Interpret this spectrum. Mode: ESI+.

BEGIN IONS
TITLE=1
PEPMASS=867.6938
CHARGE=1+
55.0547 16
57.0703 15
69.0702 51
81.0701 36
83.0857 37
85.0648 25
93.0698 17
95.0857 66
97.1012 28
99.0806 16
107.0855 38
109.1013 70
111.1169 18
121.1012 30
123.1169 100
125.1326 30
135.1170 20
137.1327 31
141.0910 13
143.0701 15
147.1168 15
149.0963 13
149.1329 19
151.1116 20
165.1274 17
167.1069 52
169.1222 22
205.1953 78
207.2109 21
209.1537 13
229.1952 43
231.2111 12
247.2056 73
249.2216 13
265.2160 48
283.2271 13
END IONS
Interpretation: Small ions: 165.1274 C11H17O+, 149.1329 C11H17+, 149.0963 C10H13O+, 147.1168 C11H15+, 141.0910 C8H13O2+, 137.1327 C10H17+, 135.1170 C10H15+, 125.1326 C9H17+, 123.1169 C9H15+, 121.1012 C9H13+, 111.1169 C8H15+, 109.1013 C8H13+, 107.0855 C8H11+, 99.0806 C6H11O+, 97.1012 C7H13+, 95.0857 C7H11+, 93.0698 C7H9+, 85.0648 C5H9O+, 83.0857 C6H11+, 81.0701 C6H9+, 69.0702 C5H9+, 57.0703 C4H9+, 55.0547 C4H7+. No confident formula. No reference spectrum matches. Elutes at 8.1 min.

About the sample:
Species: Escherichia coli
Instrument: Q Exactive
Preparation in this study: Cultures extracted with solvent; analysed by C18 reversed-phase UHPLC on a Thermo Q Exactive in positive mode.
Method: C18 RP-UHPLC positive, Q Exactive
Dataset: cheese cultures - Jan 2018
